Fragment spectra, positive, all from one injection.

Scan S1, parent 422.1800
(96.081 5) (C6H10N+)
(109.087 12)
(110.096 29) (C7H12N+)
(111.099 2)
(112.112 100) (C7H14N+)
(113.115 7)
(128.107 40) (C7H14NO+)
(128.953 9)
(129.110 2)
(144.927 14)
(160.901 10)
(176.875 3)
(295.080 5) (C13H10F3N4O+ loss of C7H13NO)
(340.882 3)
(375.142 20) (C19H18F3N4O+ loss of CH5NO)
(376.145 4)
(394.184 11) (C19H23F3N5O+ loss of CO)
(404.169 23) (C20H21F3N5O+ loss of H2O)
(405.173 7)
(407.156 9)
Annotation: Likely formula C20H22F3N5O2 ([M+H]+, ion C20H23F3N5O2+). Class: Azoles. (p = 0.88).
Structure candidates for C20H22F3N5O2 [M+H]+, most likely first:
- C[N+]1([O-])CCC(CNc2ccc3ncc(-c4cccc(OC(F)(F)F)c4)n3n2)CC1 (in silico) 0.12
- something else 0.88

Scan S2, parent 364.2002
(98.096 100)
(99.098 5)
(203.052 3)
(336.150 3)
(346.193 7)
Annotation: Low-mass fragments fit 98.096 C6H12N+.

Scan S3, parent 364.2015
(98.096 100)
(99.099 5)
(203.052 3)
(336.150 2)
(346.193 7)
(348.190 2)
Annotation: Low-mass fragments fit 98.096 C6H12N+. Tentative formulas, best first: C22H26N3O2+ (score 0.80, explains 45%). If right, neutral C22H25N3O2, [M+H]+.

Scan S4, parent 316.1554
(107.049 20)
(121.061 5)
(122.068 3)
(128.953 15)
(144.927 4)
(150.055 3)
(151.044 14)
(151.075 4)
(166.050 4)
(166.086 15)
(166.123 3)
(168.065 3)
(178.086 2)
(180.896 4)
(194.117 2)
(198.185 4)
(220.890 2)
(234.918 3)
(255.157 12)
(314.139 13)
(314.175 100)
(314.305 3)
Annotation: Low-mass fragments fit 166.086 C9H12NO2+, 107.049 C7H7O+.

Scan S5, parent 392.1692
(98.096 100) (C6H12N+)
(99.098 6)
(128.953 2)
(144.927 6)
(160.901 3)
(295.079 16) (C13H10F3N4O+ loss of C6H11N)
Annotation: Likely formula C19H20F3N5O ([M+H]+, ion C19H21F3N5O+). (p = 0.78).
Structure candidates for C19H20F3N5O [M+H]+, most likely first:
- FC(F)(F)Oc1cccc(-c2cnc3ccc(NCC4CCNCC4)nn23)c1 0.44
- something else 0.56

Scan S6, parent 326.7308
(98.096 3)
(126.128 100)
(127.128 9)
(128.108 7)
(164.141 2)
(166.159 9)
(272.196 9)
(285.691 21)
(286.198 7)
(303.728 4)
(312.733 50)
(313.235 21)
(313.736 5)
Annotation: Low-mass fragments fit 126.128 C8H16N+.

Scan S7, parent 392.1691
(98.096 100) (C6H12N+)
(99.097 6)
(128.952 2)
(144.926 6)
(160.901 3)
(295.080 16) (C13H10F3N4O+ loss of C6H11N)
(296.082 2)
Annotation: Likely formula C19H20F3N5O ([M+H]+, ion C19H21F3N5O+). (p = 0.78).
Structure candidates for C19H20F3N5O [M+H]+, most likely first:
- FC(F)(F)Oc1cccc(-c2cnc3ccc(NCC4CCNCC4)nn23)c1 0.44
- something else 0.56

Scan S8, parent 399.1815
(338.165 2)
(356.176 17) (C23H22N3O+ loss of HNCO)
(357.179 3)
(364.145 43) (C24H18N3O+ loss of H2O + NH3)
(365.148 12)
(381.171 5) (C24H21N4O+ loss of H2O)
(382.155 100) (C24H20N3O2+ loss of NH3)
(383.158 28)
(384.161 3)
Annotation: Ion formula probably C24H23N4O2+. (p = 0.66).

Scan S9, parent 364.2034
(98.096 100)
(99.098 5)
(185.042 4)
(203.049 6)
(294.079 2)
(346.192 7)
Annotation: Low-mass fragments fit 98.096 C6H12N+. Tentative formulas, best first: C20H31NO3P+ (score 0.28, explains 65%); C21H31ClNO2+ (score 0.20, explains 65%).

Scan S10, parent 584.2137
(198.102 5) (C12H12N3+)
(460.137 3)
(478.148 6)
(534.176 2)
(552.188 2)
(566.203 100) (C31H28N5O6+ loss of H2O)
(567.206 35)
(568.209 5)
Annotation: [M+H]+ of C31H29N5O7; best candidate, uncertain: COC(=O)c1c(-c2cc(OC)c(OC)c(OC)c2)c2ccnc(OCc3ncccn3)c2c(=O)n1Cc1ccnc(C)c1. Class: Isoquinolines and derivatives. (p = 0.59).
Structure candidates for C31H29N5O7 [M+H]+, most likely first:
- COC(=O)c1c(-c2cc(OC)c(OC)c(OC)c2)c2ccnc(OCc3ncccn3)c2c(=O)n1Cc1ccnc(C)c1 0.59
- COC(=O)c1c(-c2cc(OC)c(OC)c(OC)c2)c2ccc(OCc3cnccn3)nc2c(=O)n1Cc1ccnc(C)c1 0.03
- something else 0.38

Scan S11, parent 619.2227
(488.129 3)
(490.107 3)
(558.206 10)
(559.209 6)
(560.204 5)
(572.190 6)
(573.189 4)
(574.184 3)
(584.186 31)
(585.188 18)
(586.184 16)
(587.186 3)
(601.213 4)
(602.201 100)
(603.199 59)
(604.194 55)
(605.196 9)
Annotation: The ion is C32H33ClFN6O4+.

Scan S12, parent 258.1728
(187.099 100) (C8H16N2OP+ loss of C4H9N)
(188.103 8)
(189.110 2)
(205.110 6)
Annotation: [M+H]+ of C12H24N3OP; best candidate, uncertain: 1-dipyrrolidin-1-ylphosphorylpyrrolidine, O=P(N1CCCC1)(N1CCCC1)N1CCCC1. (p = 0.56).
Structure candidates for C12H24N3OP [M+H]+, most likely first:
- 1-dipyrrolidin-1-ylphosphorylpyrrolidine, O=P(N1CCCC1)(N1CCCC1)N1CCCC1 0.56
- 1-bis(2-ethylaziridin-1-yl)phosphorylpyrrolidine, CCC1CN1P(=O)(N1CCCC1)N1CC1CC 0.08
- something else 0.36

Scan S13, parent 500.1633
(276.101 5) (C13H14F4NO+)
(429.089 100) (C19H17F4N2O3S+ loss of C4H9N)
(430.092 21)
(431.087 27)
Annotation: [M+H]+ of C23H25F4N3O3S, probably PFI-2, O=C(C(Cc1cccc(C(F)(F)F)c1)NS(=O)(=O)c1cc(F)c2c(c1)CCNC2)N1CCCC1. This scan alone may not settle the call. (p = 0.73).
Structure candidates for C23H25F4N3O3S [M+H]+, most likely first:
- PFI-2, O=C(C(Cc1cccc(C(F)(F)F)c1)NS(=O)(=O)c1cc(F)c2c(c1)CCNC2)N1CCCC1 0.73
- something else 0.27

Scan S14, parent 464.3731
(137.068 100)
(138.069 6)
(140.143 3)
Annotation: Ion formula probably C28H50NO4+. (p = 0.54).

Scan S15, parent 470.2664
(84.081 20) (C5H10N+)
(339.156 3)
(387.193 100) (C22H23N6O+ loss of C5H9N)
(388.196 25)
(389.198 3)
Annotation: Likely formula C27H31N7O ([M+H]+, ion C27H32N7O+). (p = 0.73).
